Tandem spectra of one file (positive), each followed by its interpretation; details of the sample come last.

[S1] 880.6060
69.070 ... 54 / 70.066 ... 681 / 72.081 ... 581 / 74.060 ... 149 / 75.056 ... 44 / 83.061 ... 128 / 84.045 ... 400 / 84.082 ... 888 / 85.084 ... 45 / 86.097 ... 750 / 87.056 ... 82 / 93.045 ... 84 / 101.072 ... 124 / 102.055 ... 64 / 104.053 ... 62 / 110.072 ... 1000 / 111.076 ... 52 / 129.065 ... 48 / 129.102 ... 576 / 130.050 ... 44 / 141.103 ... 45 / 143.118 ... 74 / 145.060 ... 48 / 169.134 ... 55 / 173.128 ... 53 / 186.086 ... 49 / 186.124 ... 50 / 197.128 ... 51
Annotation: By mass alone: 169.134 C9H17N2O+, 143.118 C7H15N2O+, 102.055 C4H8NO2+, 101.072 C4H9N2O+, 93.045 C5H5N2+, 87.056 C3H7N2O+, 86.097 C5H12N+, 84.082 C5H10N+, 84.045 C4H6NO+, 83.061 C4H7N2+, 74.060 C3H8NO+, 72.081 C4H10N+, 70.066 C4H8N+, 69.070 C5H9+. Possible markers: 86.097 (leucine or isoleucine immonium), 84.082 (lysine or pipecolate immonium), 84.045 (glutamate or glutamine fragment).

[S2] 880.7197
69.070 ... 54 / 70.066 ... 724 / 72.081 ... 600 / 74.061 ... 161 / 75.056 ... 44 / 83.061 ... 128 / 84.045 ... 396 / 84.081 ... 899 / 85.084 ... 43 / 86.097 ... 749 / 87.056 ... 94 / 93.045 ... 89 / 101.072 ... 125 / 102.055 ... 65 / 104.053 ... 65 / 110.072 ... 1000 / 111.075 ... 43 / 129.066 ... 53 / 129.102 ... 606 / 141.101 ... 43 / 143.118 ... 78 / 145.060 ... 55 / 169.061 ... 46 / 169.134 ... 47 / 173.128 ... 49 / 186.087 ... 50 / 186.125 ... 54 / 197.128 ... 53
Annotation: By mass alone: 145.060 C5H9N2O3+, 143.118 C7H15N2O+, 129.066 C5H9N2O2+, 102.055 C4H8NO2+, 101.072 C4H9N2O+, 93.045 C5H5N2+, 87.056 C3H7N2O+, 86.097 C5H12N+, 84.081 C5H10N+, 83.061 C4H7N2+, 74.061 C3H8NO+, 72.081 C4H10N+, 70.066 C4H8N+, 69.070 C5H9+. Possible markers: 86.097 (leucine or isoleucine immonium), 84.081 (lysine or pipecolate immonium), 70.066 (proline immonium).

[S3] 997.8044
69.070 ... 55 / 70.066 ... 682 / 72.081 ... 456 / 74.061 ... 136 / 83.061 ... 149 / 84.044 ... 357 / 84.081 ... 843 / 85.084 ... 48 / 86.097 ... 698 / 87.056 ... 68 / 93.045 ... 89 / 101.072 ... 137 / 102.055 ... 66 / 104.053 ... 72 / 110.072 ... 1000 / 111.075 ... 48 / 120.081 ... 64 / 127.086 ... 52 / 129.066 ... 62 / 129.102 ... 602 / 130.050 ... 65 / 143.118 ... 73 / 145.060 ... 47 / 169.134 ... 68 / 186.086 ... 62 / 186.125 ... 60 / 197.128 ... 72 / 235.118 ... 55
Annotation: By mass alone: 169.134 C9H17N2O+, 130.050 C5H8NO3+, 129.066 C5H9N2O2+, 102.055 C4H8NO2+, 101.072 C4H9N2O+, 93.045 C5H5N2+, 86.097 C5H12N+, 84.081 C5H10N+, 84.044 C4H6NO+, 83.061 C4H7N2+, 74.061 C3H8NO+, 72.081 C4H10N+, 70.066 C4H8N+, 69.070 C5H9+. Possible markers: 86.097 (leucine or isoleucine immonium), 84.081 (lysine or pipecolate immonium), 84.044 (glutamate or glutamine fragment).

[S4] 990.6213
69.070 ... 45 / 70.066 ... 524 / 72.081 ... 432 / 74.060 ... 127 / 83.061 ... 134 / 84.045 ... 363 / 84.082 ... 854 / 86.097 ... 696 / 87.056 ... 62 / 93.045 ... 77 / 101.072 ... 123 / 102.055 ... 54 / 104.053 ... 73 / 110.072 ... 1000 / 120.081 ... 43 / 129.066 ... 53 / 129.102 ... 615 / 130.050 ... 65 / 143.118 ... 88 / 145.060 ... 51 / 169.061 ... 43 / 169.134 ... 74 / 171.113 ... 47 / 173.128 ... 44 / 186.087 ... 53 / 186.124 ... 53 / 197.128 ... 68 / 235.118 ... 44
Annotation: By mass alone: 169.134 C9H17N2O+, 145.060 C5H9N2O3+, 143.118 C7H15N2O+, 130.050 C5H8NO3+, 129.066 C5H9N2O2+, 102.055 C4H8NO2+, 101.072 C4H9N2O+, 93.045 C5H5N2+, 87.056 C3H7N2O+, 86.097 C5H12N+, 84.082 C5H10N+, 84.045 C4H6NO+, 83.061 C4H7N2+, 74.060 C3H8NO+, 72.081 C4H10N+, 70.066 C4H8N+. Possible markers: 86.097 (leucine or isoleucine immonium), 84.082 (lysine or pipecolate immonium), 84.045 (glutamate or glutamine fragment).

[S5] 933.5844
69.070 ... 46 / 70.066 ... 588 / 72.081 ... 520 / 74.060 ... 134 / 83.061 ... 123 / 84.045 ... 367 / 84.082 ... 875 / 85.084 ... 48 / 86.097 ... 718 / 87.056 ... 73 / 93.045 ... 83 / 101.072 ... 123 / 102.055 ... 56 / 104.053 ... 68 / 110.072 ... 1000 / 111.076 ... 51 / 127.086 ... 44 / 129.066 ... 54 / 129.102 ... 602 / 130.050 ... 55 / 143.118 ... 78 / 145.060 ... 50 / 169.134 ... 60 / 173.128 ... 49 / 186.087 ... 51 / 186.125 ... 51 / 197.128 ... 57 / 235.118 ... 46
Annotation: By mass alone: 169.134 C9H17N2O+, 145.060 C5H9N2O3+, 143.118 C7H15N2O+, 130.050 C5H8NO3+, 129.066 C5H9N2O2+, 102.055 C4H8NO2+, 101.072 C4H9N2O+, 93.045 C5H5N2+, 87.056 C3H7N2O+, 86.097 C5H12N+, 84.082 C5H10N+, 84.045 C4H6NO+, 83.061 C4H7N2+, 74.060 C3H8NO+, 72.081 C4H10N+, 70.066 C4H8N+. Possible markers: 86.097 (leucine or isoleucine immonium), 84.082 (lysine or pipecolate immonium), 84.045 (glutamate or glutamine fragment).

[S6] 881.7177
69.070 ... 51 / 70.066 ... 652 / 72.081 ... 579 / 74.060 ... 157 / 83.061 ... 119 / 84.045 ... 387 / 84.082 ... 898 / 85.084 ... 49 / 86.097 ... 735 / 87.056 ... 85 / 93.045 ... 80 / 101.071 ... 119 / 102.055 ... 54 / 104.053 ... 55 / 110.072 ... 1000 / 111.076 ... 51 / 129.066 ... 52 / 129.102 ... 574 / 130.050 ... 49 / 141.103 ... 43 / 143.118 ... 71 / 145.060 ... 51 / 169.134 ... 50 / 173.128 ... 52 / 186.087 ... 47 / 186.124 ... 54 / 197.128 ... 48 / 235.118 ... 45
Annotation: By mass alone: 129.066 C5H9N2O2+, 102.055 C4H8NO2+, 101.071 C4H9N2O+, 93.045 C5H5N2+, 87.056 C3H7N2O+, 86.097 C5H12N+, 84.082 C5H10N+, 84.045 C4H6NO+, 74.060 C3H8NO+, 72.081 C4H10N+, 70.066 C4H8N+, 69.070 C5H9+. Possible markers: 86.097 (leucine or isoleucine immonium), 84.082 (lysine or pipecolate immonium), 84.045 (glutamate or glutamine fragment).

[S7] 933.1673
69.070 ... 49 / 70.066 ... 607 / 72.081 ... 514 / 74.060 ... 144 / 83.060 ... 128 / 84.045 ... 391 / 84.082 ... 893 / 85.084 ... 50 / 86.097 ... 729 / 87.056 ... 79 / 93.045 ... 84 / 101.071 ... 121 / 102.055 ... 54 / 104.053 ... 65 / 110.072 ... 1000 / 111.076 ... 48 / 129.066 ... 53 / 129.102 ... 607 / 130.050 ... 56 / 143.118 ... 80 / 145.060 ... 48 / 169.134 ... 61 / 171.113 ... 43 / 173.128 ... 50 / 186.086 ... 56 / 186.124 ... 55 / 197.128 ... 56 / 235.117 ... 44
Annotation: By mass alone: 169.134 C9H17N2O+, 130.050 C5H8NO3+, 129.066 C5H9N2O2+, 102.055 C4H8NO2+, 101.071 C4H9N2O+, 93.045 C5H5N2+, 87.056 C3H7N2O+, 86.097 C5H12N+, 84.082 C5H10N+, 84.045 C4H6NO+, 83.060 C4H7N2+, 74.060 C3H8NO+, 72.081 C4H10N+, 70.066 C4H8N+. Possible markers: 86.097 (leucine or isoleucine immonium), 84.082 (lysine or pipecolate immonium), 84.045 (glutamate or glutamine fragment).

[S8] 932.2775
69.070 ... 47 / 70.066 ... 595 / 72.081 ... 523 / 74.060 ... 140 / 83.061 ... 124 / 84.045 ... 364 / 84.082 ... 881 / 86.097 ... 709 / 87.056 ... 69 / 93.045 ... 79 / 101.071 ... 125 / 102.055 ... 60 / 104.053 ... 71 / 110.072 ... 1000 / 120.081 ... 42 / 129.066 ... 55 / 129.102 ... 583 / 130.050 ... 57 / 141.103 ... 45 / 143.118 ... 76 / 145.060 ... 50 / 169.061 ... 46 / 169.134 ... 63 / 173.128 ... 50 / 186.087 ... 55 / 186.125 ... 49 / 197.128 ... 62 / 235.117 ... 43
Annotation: By mass alone: 169.134 C9H17N2O+, 145.060 C5H9N2O3+, 143.118 C7H15N2O+, 130.050 C5H8NO3+, 129.066 C5H9N2O2+, 102.055 C4H8NO2+, 101.071 C4H9N2O+, 93.045 C5H5N2+, 87.056 C3H7N2O+, 86.097 C5H12N+, 84.082 C5H10N+, 84.045 C4H6NO+, 83.061 C4H7N2+, 74.060 C3H8NO+, 72.081 C4H10N+, 70.066 C4H8N+. Possible markers: 86.097 (leucine or isoleucine immonium), 84.082 (lysine or pipecolate immonium), 84.045 (glutamate or glutamine fragment).

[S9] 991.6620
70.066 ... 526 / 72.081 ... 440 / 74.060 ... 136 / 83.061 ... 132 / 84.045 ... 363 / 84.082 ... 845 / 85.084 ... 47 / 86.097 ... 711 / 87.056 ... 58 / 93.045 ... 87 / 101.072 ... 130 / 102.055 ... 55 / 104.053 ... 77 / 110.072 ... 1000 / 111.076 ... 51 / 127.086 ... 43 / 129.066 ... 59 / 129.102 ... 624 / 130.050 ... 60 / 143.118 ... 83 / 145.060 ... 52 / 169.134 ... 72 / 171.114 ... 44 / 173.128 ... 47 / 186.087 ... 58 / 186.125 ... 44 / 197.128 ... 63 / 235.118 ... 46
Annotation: By mass alone: 169.134 C9H17N2O+, 145.060 C5H9N2O3+, 143.118 C7H15N2O+, 130.050 C5H8NO3+, 129.066 C5H9N2O2+, 102.055 C4H8NO2+, 101.072 C4H9N2O+, 93.045 C5H5N2+, 87.056 C3H7N2O+, 86.097 C5H12N+, 84.082 C5H10N+, 84.045 C4H6NO+, 83.061 C4H7N2+, 74.060 C3H8NO+, 72.081 C4H10N+, 70.066 C4H8N+. Possible markers: 86.097 (leucine or isoleucine immonium), 84.082 (lysine or pipecolate immonium), 84.045 (glutamate or glutamine fragment).

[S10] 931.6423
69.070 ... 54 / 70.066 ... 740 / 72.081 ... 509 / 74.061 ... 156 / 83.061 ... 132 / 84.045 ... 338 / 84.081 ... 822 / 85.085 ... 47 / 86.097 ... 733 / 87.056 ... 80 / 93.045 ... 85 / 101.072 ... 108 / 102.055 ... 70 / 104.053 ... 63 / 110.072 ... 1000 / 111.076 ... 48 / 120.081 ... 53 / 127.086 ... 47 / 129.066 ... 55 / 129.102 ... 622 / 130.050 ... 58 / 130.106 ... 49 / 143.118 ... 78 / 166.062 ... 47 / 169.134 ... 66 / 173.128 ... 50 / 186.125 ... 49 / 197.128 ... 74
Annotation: By mass alone: 169.134 C9H17N2O+, 143.118 C7H15N2O+, 130.050 C5H8NO3+, 129.066 C5H9N2O2+, 102.055 C4H8NO2+, 101.072 C4H9N2O+, 93.045 C5H5N2+, 87.056 C3H7N2O+, 86.097 C5H12N+, 84.081 C5H10N+, 83.061 C4H7N2+, 74.061 C3H8NO+, 72.081 C4H10N+, 70.066 C4H8N+, 69.070 C5H9+. Possible markers: 86.097 (leucine or isoleucine immonium), 84.081 (lysine or pipecolate immonium), 70.066 (proline immonium).

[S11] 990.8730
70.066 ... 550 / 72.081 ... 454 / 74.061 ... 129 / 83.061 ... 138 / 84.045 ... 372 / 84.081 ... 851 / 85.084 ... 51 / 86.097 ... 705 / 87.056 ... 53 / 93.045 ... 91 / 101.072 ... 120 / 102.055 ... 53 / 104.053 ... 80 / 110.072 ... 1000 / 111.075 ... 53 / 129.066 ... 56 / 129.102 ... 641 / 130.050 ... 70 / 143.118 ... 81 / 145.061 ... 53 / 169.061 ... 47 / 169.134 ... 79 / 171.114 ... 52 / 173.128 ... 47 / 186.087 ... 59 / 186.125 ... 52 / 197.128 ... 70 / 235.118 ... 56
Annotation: By mass alone: 169.134 C9H17N2O+, 145.061 C5H9N2O3+, 143.118 C7H15N2O+, 130.050 C5H8NO3+, 129.066 C5H9N2O2+, 102.055 C4H8NO2+, 101.072 C4H9N2O+, 93.045 C5H5N2+, 87.056 C3H7N2O+, 86.097 C5H12N+, 84.081 C5H10N+, 83.061 C4H7N2+, 74.061 C3H8NO+, 72.081 C4H10N+, 70.066 C4H8N+. Possible markers: 86.097 (leucine or isoleucine immonium), 84.081 (lysine or pipecolate immonium), 70.066 (proline immonium).

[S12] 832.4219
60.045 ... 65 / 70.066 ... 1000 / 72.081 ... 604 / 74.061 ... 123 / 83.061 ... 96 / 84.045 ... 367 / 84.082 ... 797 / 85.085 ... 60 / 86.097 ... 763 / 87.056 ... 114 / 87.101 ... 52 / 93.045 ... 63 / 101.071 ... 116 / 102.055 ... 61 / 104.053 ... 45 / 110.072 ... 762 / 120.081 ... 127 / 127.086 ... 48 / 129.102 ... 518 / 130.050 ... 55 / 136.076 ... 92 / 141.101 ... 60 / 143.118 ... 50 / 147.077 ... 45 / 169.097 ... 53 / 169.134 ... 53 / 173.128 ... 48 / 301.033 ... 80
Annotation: By mass alone: 169.134 C9H17N2O+, 136.076 C8H10NO+, 130.050 C5H8NO3+, 102.055 C4H8NO2+, 101.071 C4H9N2O+, 93.045 C5H5N2+, 87.056 C3H7N2O+, 86.097 C5H12N+, 83.061 C4H7N2+, 74.061 C3H8NO+, 72.081 C4H10N+, 70.066 C4H8N+, 60.045 C2H6NO+. Possible markers: 86.097 (leucine or isoleucine immonium), 70.066 (proline immonium).

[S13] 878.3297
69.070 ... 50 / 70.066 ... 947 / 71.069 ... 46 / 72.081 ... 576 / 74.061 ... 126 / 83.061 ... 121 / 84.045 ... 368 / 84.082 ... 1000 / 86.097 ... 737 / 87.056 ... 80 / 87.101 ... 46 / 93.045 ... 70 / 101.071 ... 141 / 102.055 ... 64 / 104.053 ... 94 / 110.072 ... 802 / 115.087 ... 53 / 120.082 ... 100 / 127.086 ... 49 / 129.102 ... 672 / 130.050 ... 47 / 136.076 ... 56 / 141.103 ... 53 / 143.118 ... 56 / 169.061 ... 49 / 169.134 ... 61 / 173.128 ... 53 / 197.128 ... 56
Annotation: By mass alone: 169.134 C9H17N2O+, 143.118 C7H15N2O+, 136.076 C8H10NO+, 115.087 C5H11N2O+, 102.055 C4H8NO2+, 101.071 C4H9N2O+, 93.045 C5H5N2+, 87.056 C3H7N2O+, 86.097 C5H12N+, 84.082 C5H10N+, 84.045 C4H6NO+, 83.061 C4H7N2+, 74.061 C3H8NO+, 72.081 C4H10N+, 70.066 C4H8N+, 69.070 C5H9+. Possible markers: 86.097 (leucine or isoleucine immonium), 84.082 (lysine or pipecolate immonium), 84.045 (glutamate or glutamine fragment).

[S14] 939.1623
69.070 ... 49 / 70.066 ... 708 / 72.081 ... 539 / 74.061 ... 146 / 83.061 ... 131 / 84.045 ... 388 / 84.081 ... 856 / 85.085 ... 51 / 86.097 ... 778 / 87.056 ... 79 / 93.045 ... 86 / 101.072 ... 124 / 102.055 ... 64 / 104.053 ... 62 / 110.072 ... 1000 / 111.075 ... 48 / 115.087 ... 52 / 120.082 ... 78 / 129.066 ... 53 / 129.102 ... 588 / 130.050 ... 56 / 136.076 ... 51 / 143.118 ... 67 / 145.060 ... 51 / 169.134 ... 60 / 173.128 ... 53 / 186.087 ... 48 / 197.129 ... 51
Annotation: By mass alone: 145.060 C5H9N2O3+, 143.118 C7H15N2O+, 136.076 C8H10NO+, 130.050 C5H8NO3+, 129.066 C5H9N2O2+, 115.087 C5H11N2O+, 102.055 C4H8NO2+, 101.072 C4H9N2O+, 93.045 C5H5N2+, 87.056 C3H7N2O+, 86.097 C5H12N+, 84.081 C5H10N+, 83.061 C4H7N2+, 74.061 C3H8NO+, 72.081 C4H10N+, 70.066 C4H8N+. Possible markers: 86.097 (leucine or isoleucine immonium), 84.081 (lysine or pipecolate immonium), 70.066 (proline immonium).

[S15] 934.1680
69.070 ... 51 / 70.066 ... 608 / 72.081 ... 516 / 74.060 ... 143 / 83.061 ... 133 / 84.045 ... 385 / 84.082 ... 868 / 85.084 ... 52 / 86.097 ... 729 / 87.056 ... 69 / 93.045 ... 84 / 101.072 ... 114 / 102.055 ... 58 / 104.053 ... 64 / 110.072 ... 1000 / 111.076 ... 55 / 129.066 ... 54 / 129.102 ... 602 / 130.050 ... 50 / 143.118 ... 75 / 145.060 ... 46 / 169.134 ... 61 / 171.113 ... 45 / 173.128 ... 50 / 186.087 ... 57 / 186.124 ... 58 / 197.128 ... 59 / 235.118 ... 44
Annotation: By mass alone: 169.134 C9H17N2O+, 143.118 C7H15N2O+, 130.050 C5H8NO3+, 129.066 C5H9N2O2+, 102.055 C4H8NO2+, 101.072 C4H9N2O+, 93.045 C5H5N2+, 87.056 C3H7N2O+, 86.097 C5H12N+, 84.082 C5H10N+, 84.045 C4H6NO+, 83.061 C4H7N2+, 74.060 C3H8NO+, 72.081 C4H10N+, 70.066 C4H8N+, 69.070 C5H9+. Possible markers: 86.097 (leucine or isoleucine immonium), 84.082 (lysine or pipecolate immonium), 84.045 (glutamate or glutamine fragment).

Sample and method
Organism listed for the study: Rattus norvegicus
Instrument: Thermo Q Exactive HF-X Orbitrap
This injection: method: positive ion mode, reversed phase HSS T3; chromatography: Reversed phase; ACQUITY UPLC HSS T3 (100 x 2.1mm,1.8um); material: Rat H9C2 cell line
Data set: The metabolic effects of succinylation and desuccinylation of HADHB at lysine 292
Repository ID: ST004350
